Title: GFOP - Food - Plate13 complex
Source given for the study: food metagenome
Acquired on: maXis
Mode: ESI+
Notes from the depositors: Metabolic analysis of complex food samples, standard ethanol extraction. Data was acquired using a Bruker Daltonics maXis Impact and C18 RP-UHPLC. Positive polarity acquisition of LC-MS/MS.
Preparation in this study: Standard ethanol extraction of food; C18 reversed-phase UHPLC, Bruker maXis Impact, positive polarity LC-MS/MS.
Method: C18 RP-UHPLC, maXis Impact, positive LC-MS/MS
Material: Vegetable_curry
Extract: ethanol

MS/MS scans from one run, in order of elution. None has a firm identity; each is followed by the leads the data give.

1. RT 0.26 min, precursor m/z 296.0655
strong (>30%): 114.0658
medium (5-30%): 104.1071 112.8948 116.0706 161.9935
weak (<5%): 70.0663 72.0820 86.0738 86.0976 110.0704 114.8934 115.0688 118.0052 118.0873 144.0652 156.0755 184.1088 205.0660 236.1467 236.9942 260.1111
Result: Best ion formula, uncertain: C8H20KNO6P+. Some main peaks are unassigned, so the spectrum may be mixed.

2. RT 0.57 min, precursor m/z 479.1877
strong (>30%): 138.0544 [C7H8NO2+] 144.0641 [C6H10NO3+] 168.0662 [C8H10NO3+]
medium (5-30%): 96.0450 [C5H6NO+] 120.0795 [C8H10N+] 126.0538 [C6H8NO2+] 139.0586 166.0826 186.0737 204.0860 [C8H14NO5+] 231.1248
weak (<5%): 121.0890 127.0388 [C6H7O3+] 145.0633 169.0692 201.1245 [C9H17N2O3+] 206.0872 232.1125 [C17H14N+] 250.1187 311.1768 385.1321
Result: [M+H-H2O]+ of C19H32N2O13; probably (NAG)(NAM)-None, CC(=O)NC1C(OC2C(CO)OC(O)C(NC(C)=O)C2OC(C)C(=O)O)OC(CO)C(O)C1O or a near isomer. Likely class: Organooxygen compounds. Confidence 0.79.
Structure candidates, most likely first: (NAG)(NAM)-None, CC(=O)NC1C(OC2C(CO)OC(O)C(NC(C)=O)C2OC(C)C(=O)O)OC(CO)C(O)C1O as [M+H-H2O]+, p=47% | (NAG)(anNAM)-None, CC(=O)NC1C(OC2C3COC(O3)C(NC(C)=O)C2OC(C)C(=O)O)OC(CO)C(O)C1O as [M+H]+, p=7% | beta-MurNAc-(1->4)-GlcpNAc, CC(=O)NC1C(O)OC(CO)C(OC2OC(CO)C(O)C(OC(C)C(=O)O)C2NC(C)=O)C1O as [M+H-H2O]+, p=7% | CC(=O)NC1C(OC(=O)C(C)OC2C(O)C(CO)OC(O)C2NC(C)=O)OC(CO)C(O)C1O as [M+H-H2O]+, p=3% | other, p=36%

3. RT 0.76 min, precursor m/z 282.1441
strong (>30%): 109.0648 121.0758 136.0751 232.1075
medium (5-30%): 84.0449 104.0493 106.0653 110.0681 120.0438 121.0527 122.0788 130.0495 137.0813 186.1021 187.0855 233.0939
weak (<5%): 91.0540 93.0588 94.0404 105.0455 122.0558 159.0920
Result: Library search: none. Formula candidates: C13H20N3O4+, score 0.36. By mass alone: 130.0495 C5H8NO3+, 106.0653 C7H8N+, 104.0493 C7H6N+, 84.0449 C4H6NO+.

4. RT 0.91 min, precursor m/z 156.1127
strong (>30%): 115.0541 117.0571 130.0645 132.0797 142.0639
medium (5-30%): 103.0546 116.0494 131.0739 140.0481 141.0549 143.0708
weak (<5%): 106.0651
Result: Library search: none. Formula: undetermined.

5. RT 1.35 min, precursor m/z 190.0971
strong (>30%): 120.0806 [C8H10N+ (loss of C2H2N2O)]
medium (5-30%): 99.0435 103.0534 [C8H7+ (loss of C2H5N3O)] 116.0490 [C8H6N+ (loss of C2H6N2O)] 146.0627 162.0566
weak (<5%): 81.0346 [C5H5O+] 93.0713 121.0827 190.0946
Result: Best ion formula, uncertain: C10H12N3O+. This spectrum alone may not be enough to confirm it. Confidence 0.56.

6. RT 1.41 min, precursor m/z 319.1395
strong (>30%): 122.0593 [C7H8NO+] 231.1253
medium (5-30%): 110.0727 123.0651 136.0734 139.0371 156.0764 [C6H10N3O2+] 160.0900 164.0743 172.0860 [C10H10N3+] 186.1004 214.0998 231.0867 [C11H11N4O2+ (loss of C4H8O2)] 232.1274 277.1302 [C13H17N4O3+ (loss of C2H2O)]
weak (<5%): 95.0590 [C5H7N2+] 122.0310 213.1105 215.1326 317.1588
Result: C15H19N4O4+; most likely C15H18N4O4 as [M+H]+. No structure assigned. Likely class: Carboxylic acids and derivatives. Confidence 0.88.
Structure candidates for C15H18N4O4 [M+H]+, most likely first: CC(=O)c1cccn1CCC(=O)NC(Cc1cnc[nH]1)C(=O)O (in silico), p=17% | other, p=83%

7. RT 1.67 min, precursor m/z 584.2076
strong (>30%): 147.0581 [C5H11N2OS+] 325.1006
medium (5-30%): 149.0725 177.0293 [C8H5N2O3+] 181.0459 231.0437 254.0620 285.0838 296.0737 303.0910 308.0714 326.0995 327.0981 379.1115 436.1328 437.1162 437.1529 454.1426 455.1454 509.1750 [C19H33N4O8S2+ (loss of C2H5NO2)] 566.1982 [C21H36N5O9S2+ (loss of H2O)] 584.2060 [precursor]
Result: Best ion formula, uncertain: C21H38N5O10S2+. Confidence 0.52.

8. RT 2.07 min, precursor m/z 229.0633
strong (>30%): 158.0277 [C6H8NO2S+ (loss of C3H5NO)] 212.0364 [C9H10NO3S+ (loss of NH3)]
medium (5-30%): 84.0463 108.0443 [C6H6NO+] 117.0560 119.0719 125.0704 [C6H9N2O+] 130.0656 [C9H8N+ (loss of H5NO3S)] 131.0605 [C8H7N2+ (loss of CH6O3S)] 143.0719 146.0584 153.0668 [C7H9N2O2+ (loss of C2H4OS)] 154.0637 181.0962 [C9H13N2O2+ (loss of OS)] 213.0382 227.1399 229.0645 [precursor]
weak (<5%): 82.0672 121.0730 132.0630 170.0249 204.0840
Result: C9H13N2O3S+; most likely C9H12N2O3S as [M+H]+. No structure assigned. This scan alone may not settle the call. Confidence 0.87.

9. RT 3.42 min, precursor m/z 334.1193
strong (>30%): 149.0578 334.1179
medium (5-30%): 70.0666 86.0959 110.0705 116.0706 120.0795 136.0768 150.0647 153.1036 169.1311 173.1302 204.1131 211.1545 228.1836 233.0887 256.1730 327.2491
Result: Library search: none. Formula: undetermined. By mass alone: 116.0706 C5H10NO2+, 86.0959 C5H12N+.

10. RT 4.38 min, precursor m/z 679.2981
strong (>30%): 166.0857 [C9H12NO2+] 325.1183 [C18H17N2O4+] 337.1186 [C19H17N2O4+] 367.2074 464.2231 490.1992 491.1992 [C24H31N2O9+] 522.2207 [C28H32N3O7+]
medium (5-30%): 204.0636 299.1409 315.1352 327.1340 [C18H19N2O4+] 333.0631 338.1221 369.2224 450.1999 [C25H28N3O5+] 465.2187 492.2093 523.2264 647.2718 [C34H39N4O9+ (loss of CH4O)] 677.3635 679.2965 [precursor]
Result: [M+H]+ of C35H42N4O10; best candidate, uncertain: Hv-NCC-1, COC(=O)C1C(=O)c2c([nH]c(Cc3[nH]c(C=O)c(C)c3CCO)c2C)C1c1[nH]c(CC2NC(=O)C(C(O)CO)=C2C)c(C)c1CCC(=O)O. Likely class: Tetrapyrroles and derivatives. Confidence 0.65.
Structure candidates for C35H42N4O10 [M+H]+, most likely first: Hv-NCC-1, COC(=O)C1C(=O)c2c([nH]c(Cc3[nH]c(C=O)c(C)c3CCO)c2C)C1c1[nH]c(CC2NC(=O)C(C(O)CO)=C2C)c(C)c1CCC(=O)O, p=65% | other, p=35%

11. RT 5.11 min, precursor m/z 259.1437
strong (>30%): 134.0581 259.1437 [precursor]
medium (5-30%): 106.0648 [C7H8N+] 107.0501 [C7H7O+] 202.0736 203.0797
weak (<5%): 81.0717 201.0640 [C11H9N2O2+ (loss of C4H10)] 216.1340 231.1473 [C14H19N2O+ (loss of CO)]
Result: C15H19N2O2+; most likely C15H18N2O2 as [M+H]+. No structure assigned. Confidence 0.93.

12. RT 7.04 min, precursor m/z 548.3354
strong (>30%): 184.0730 [C5H15NO4P+]
medium (5-30%): 104.1073 [C5H14NO+] 185.0770 546.3577
weak (<5%): 124.9986 339.2912 459.2530 546.2973
Result: Best ion formula, uncertain: C27H51NO8P+.

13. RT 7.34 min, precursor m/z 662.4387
strong (>30%): 184.0726 [C5H15NO4P+]
medium (5-30%): 477.3651 622.0319 662.4444 [precursor]
weak (<5%): 185.0792 [C9H13O4+]
Result: Best ion formula, uncertain: C34H65NO9P+. Confidence 0.82.

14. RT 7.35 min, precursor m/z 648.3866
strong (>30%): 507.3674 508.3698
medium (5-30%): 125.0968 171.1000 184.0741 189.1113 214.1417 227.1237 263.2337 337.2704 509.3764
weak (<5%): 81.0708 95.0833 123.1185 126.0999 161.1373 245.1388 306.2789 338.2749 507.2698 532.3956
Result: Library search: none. Formula: undetermined. Mass differences fit C2H8NO4P to 507.3674. By mass alone: 125.0968 C8H13O+.

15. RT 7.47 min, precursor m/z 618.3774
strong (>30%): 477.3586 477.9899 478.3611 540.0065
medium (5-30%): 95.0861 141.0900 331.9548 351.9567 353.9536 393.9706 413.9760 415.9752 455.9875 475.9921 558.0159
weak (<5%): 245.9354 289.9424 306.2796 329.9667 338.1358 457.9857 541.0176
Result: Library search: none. Formula: undetermined. Mass differences fit C2H8NO4P to 477.3586. By mass alone: 95.0861 C7H11+.

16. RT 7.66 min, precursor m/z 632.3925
strong (>30%): 491.3733 [C30H51O5+] 492.3771
medium (5-30%): 109.1019 [C8H13+] 155.1052 [C9H15O2+] 173.1171 [C9H17O3+] 493.3824
weak (<5%): 95.0861 123.1164 135.1163 137.0945 156.1096 180.1388 198.1478 229.1430 263.2356 [C18H31O+] 264.2394 278.1139 306.2778 [C20H36NO+] 309.1083 337.2721 352.1525 614.3814
Result: Best ion formula, uncertain: C32H59NO9P+.

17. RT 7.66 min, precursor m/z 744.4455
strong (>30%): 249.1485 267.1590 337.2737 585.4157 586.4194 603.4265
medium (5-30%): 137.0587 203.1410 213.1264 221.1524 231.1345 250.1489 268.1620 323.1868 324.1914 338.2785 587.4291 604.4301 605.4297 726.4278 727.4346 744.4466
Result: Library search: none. Formula candidates: C38H67NO11P+, score 0.14. Mass differences fit C2H8NO4P to 603.4265.

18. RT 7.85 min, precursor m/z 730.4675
strong (>30%): 184.0732 [C5H15NO4P+]
medium (5-30%): 591.4266 [C35H59O7+] 592.4233 730.4683 [precursor]
weak (<5%): 86.0974 185.0759 270.3089
Result: C38H69NO10P+; most likely C38H68NO10P as [M+H]+. No structure assigned. Confidence 0.83.

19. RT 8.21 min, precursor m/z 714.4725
strong (>30%): 184.0731 [C5H15NO4P+]
medium (5-30%): 185.0784 533.3867 577.5173 [C37H69O4+] 657.3770 714.4703 [precursor]
Result: C38H69NO9P+; most likely C38H68NO9P as [M+H]+. No structure assigned. Confidence 0.81.

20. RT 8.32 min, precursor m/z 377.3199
strong (>30%): 157.1003 [C12H13+] 159.1153 [C12H15+] 377.3215 [precursor]
medium (5-30%): 107.0850 [C8H11+] 149.1289 158.1070 160.1204 171.1196 183.1202
weak (<5%): 129.0655 142.0759 155.0865 [C12H11+] 157.0622 185.1332 [C14H17+] 197.1348 251.1777 [C19H23+]
Result: Best ion formula, uncertain: C28H41+. Confidence 0.75.

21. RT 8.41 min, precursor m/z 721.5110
strong (>30%): 721.5073 [precursor]
medium (5-30%): 577.5188
weak (<5%): 184.0702 308.2844 313.2714 [C19H37O3+] 578.5226 579.5186
Result: Best ion formula, uncertain: C36H74NaO12+. Another ion of the same compound would help confirm this. Confidence 0.62.

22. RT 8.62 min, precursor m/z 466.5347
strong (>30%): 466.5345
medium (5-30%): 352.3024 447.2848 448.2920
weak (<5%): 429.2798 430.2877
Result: Best ion formula, uncertain: C32H68N+.
